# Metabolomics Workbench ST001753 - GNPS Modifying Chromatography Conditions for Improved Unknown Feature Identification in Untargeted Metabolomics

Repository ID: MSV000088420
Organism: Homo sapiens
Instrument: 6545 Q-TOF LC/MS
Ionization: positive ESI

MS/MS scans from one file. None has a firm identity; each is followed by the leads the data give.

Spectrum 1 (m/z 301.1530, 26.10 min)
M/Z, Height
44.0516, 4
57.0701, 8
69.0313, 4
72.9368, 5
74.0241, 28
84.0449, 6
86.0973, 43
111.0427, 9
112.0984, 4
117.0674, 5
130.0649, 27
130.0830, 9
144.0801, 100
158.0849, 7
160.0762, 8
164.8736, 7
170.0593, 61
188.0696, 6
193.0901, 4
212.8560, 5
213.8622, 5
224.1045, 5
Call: Low-mass fragments fit 144.0801 C10H10N+, 130.0649 C9H8N+, 84.0449 C4H6NO+, 74.0241 C2H4NO2+, 57.0701 C4H9+. Possible markers: 130.0649 (indole methylene).

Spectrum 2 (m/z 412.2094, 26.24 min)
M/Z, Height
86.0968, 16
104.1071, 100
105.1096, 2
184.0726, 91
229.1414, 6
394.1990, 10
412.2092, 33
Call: Tentatively the lipid LPC 9:1;O (C17H34NO8P, [M+H]+). (p = 0.75).
Annotated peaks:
  m/z 412.2092 C17H35NO8P+ precursor
  m/z 394.1990 C17H33NO7P+ (loss of H2O)
  m/z 184.0726 C5H15NO4P+
  m/z 104.1071 C5H14NO+
  m/z 86.0968 C5H12N+

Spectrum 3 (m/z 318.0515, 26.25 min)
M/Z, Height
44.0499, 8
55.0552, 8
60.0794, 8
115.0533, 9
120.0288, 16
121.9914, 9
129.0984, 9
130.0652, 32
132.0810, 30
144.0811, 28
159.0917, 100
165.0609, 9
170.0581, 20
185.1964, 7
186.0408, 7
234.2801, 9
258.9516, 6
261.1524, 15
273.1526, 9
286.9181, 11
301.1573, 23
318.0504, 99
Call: Likely Acetyl-sulfamethoxazole, CC(=O)Nc1ccc(S(=O)(=O)Nc2cc(C)on2)cc1 (C12H13N3O4S, [M+Na]+). Likely class: Benzene and substituted derivatives. Another ion of the same compound would help confirm this. (p = 0.87).
Annotated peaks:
  m/z 318.0504 C12H13N3NaO4S+ precursor
  m/z 159.0917 C10H11N2+
  m/z 144.0811 C10H10N+
  m/z 132.0810 C9H10N+
  m/z 130.0652 C9H8N+
  m/z 120.0288 C3H6NO4+
  m/z 115.0533 C9H7+
  m/z 44.0499 C2H6N+

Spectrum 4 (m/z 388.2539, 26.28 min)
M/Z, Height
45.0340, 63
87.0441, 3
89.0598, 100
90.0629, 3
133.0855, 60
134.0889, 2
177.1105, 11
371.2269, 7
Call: Likely Octaethylene glycol, OCCOCCOCCOCCOCCOCCOCCOCCO (C16H34O9, [M+NH4]+). Likely class: Organooxygen compounds. (p = 0.87).
Annotated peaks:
  m/z 371.2269 C16H35O9+ (loss of NH3)
  m/z 133.0855 C6H13O3+ (piece *CCOCCOCCO)
  m/z 89.0598 C4H9O2+ (piece *CCOCCO)
  m/z 45.0340 C2H5O+
Possible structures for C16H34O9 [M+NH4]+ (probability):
  Octaethylene glycol, OCCOCCOCCOCCOCCOCCOCCOCCO 0.87
  not listed 0.13

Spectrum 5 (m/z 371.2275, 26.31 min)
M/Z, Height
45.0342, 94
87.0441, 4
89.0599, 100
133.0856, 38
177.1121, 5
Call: Likely Octaethylene glycol, OCCOCCOCCOCCOCCOCCOCCOCCO (C16H34O9, [M+H]+). (p = 0.86).
Annotated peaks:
  m/z 177.1121 C8H17O4+ (piece *CCOCCOCCOCCO)
  m/z 133.0856 C6H13O3+ (piece *CCOCCOCCO)
  m/z 89.0599 C4H9O2+ (piece *CCOCCO)
  m/z 45.0342 C2H5O+
Possible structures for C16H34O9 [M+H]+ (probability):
  Octaethylene glycol, OCCOCCOCCOCCOCCOCCOCCOCCO 0.86
  not listed 0.14

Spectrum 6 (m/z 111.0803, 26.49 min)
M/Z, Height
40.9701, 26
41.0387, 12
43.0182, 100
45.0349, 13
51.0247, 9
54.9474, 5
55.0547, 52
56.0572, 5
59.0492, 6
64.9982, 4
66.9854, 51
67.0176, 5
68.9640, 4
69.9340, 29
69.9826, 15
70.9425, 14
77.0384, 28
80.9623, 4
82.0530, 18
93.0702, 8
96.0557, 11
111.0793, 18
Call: Best ion formula, uncertain: C7H11O+. This spectrum alone may not be enough to confirm it. (p = 0.83).
Annotated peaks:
  m/z 111.0793 C7H11O+ precursor
  m/z 93.0702 C7H9+ (loss of H2O)
  m/z 77.0384 C6H5+ (loss of CH6O)
  m/z 67.0176 C4H3O+ (loss of C3H8)
  m/z 59.0492 C3H7O+ (loss of C4H4)
  m/z 55.0547 C4H7+ (loss of C3H4O)
  m/z 43.0182 C2H3O+ (loss of C5H8)
  m/z 41.0387 C3H5+ (loss of C4H6O)

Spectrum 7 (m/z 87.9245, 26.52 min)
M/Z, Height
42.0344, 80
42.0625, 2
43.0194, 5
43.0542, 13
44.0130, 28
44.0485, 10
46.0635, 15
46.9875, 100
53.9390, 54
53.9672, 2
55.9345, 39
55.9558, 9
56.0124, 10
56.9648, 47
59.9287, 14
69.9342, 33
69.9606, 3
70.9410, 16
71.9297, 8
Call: Reads as inorganic or metal-containing ion. (p = 0.80)

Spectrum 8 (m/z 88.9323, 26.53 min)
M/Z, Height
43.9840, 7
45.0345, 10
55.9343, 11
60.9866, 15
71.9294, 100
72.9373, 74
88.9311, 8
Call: Reads as inorganic or metal-containing ion. (p = 0.80)

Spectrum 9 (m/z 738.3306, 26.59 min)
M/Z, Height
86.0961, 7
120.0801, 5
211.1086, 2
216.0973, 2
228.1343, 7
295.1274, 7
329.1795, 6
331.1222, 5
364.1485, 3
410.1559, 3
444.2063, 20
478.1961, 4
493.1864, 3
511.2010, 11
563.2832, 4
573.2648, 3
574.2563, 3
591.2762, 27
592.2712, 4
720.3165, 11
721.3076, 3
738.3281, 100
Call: C32H48N7O13+; most likely C32H47N7O13 as [M+H]+. No structure assigned. (p = 0.87).
Annotated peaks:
  m/z 738.3281 C32H48N7O13+ precursor
  m/z 720.3165 C32H46N7O12+ (loss of H2O)
  m/z 592.2712 C26H38N7O9+
  m/z 574.2563 C23H38N6O11+•
  m/z 511.2010 C22H31N4O10+
  m/z 493.1864 C17H29N6O11+
  m/z 478.1961 C14H32N5O13+
  m/z 364.1485 C17H22N3O6+
  m/z 329.1795 C13H29O9+
  m/z 295.1274 C14H19N2O5+
  m/z 228.1343 C10H18N3O3+
  m/z 216.0973 C8H14N3O4+
  m/z 120.0801 C8H10N+
  m/z 86.0961 C5H12N+
Possible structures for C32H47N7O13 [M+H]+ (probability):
  CCC(C)C(N)C(=O)NC(CC(N)=O)C(=O)NC(C(=O)NC(CC(=O)O)C(=O)NC(Cc1ccccc1)C(=O)NC(CCC(=O)O)C(=O)O)C(C)O (in silico) 0.08
  CC(C)CC(N)C(=O)NC(CC(N)=O)C(=O)NC(C(=O)NC(CC(=O)O)C(=O)NC(Cc1ccccc1)C(=O)NC(CCC(=O)O)C(=O)O)C(C)O (in silico) 0.04
  not listed 0.88

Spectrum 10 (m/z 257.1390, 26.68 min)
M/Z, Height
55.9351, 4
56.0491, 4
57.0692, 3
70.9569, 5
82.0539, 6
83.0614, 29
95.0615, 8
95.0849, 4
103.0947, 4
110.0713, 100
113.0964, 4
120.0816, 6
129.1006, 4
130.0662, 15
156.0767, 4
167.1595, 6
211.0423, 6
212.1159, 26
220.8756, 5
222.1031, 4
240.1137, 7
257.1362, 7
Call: Formula candidates: C14H17N4O+ (score 0.31, explains 34%). Neutral losses: CH3NO to 212.1159.

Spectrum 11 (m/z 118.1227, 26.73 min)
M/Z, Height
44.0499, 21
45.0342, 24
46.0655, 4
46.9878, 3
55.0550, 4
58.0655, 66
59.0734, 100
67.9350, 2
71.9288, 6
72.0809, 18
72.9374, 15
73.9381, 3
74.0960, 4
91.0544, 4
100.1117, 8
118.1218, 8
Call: Likely N,N-Diethylethanolamine, CCN(CC)CCO (C6H15NO, [M+H]+). Likely class: Organonitrogen compounds. (p = 0.79).
Annotated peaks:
  m/z 118.1218 C6H16NO+ precursor
  m/z 100.1117 C6H14N+ (loss of H2O)
  m/z 72.0809 C4H10N+ (loss of C2H6O)
  m/z 58.0655 C3H8N+ (loss of C3H8O)
  m/z 45.0342 C2H5O+ (loss of C4H11N)
  m/z 44.0499 C2H6N+ (loss of C4H10O)
Possible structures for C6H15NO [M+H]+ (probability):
  N,N-Diethylethanolamine, CCN(CC)CCO 0.79
  not listed 0.21

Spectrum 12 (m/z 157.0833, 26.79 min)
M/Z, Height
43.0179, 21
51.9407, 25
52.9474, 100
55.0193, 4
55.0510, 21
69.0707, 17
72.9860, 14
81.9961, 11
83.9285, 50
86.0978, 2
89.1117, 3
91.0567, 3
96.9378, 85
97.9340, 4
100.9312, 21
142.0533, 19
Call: Reads as inorganic or metal-containing ion. (p = 0.80)

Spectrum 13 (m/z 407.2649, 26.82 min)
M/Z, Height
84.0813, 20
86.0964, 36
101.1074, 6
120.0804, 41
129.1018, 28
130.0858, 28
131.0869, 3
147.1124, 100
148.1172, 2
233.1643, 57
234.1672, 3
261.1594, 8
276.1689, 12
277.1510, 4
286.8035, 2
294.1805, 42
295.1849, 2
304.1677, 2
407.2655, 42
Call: Tentatively leucylphenylalanyllysine, CC(C)CC(N)C(=O)NC(Cc1ccccc1)C(=O)NC(CCCCN)C(=O)O or a related isomer (C21H34N4O4, [M+H]+). Likely class: Polypeptides. (p = 0.53).
Annotated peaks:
  m/z 407.2655 C21H35N4O4+ precursor
  m/z 294.1805 C15H24N3O3+
  m/z 276.1689 C15H22N3O2+
  m/z 261.1594 C15H21N2O2+
  m/z 233.1643 C14H21N2O+
  m/z 147.1124 C6H15N2O2+
  m/z 130.0858 C6H12NO2+
  m/z 129.1018 C6H13N2O+
  m/z 120.0804 C8H10N+
  m/z 101.1074 C5H13N2+
  m/z 86.0964 C5H12N+
  m/z 84.0813 C5H10N+
Possible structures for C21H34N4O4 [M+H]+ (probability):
  isoleucylphenylalanyllysine, CCC(C)C(N)C(=O)NC(Cc1ccccc1)C(=O)NC(CCCCN)C(=O)O 0.08
  leucylphenylalanyllysine, CC(C)CC(N)C(=O)NC(Cc1ccccc1)C(=O)NC(CCCCN)C(=O)O 0.06
  not listed 0.86

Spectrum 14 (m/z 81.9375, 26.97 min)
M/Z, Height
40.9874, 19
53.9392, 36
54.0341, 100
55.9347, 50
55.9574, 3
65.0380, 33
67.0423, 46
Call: Unknown.

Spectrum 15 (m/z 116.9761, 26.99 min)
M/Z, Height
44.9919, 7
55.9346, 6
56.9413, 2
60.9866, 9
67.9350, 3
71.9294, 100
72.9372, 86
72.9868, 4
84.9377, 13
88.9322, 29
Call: Reads as inorganic or metal-containing ion. (p = 0.80)
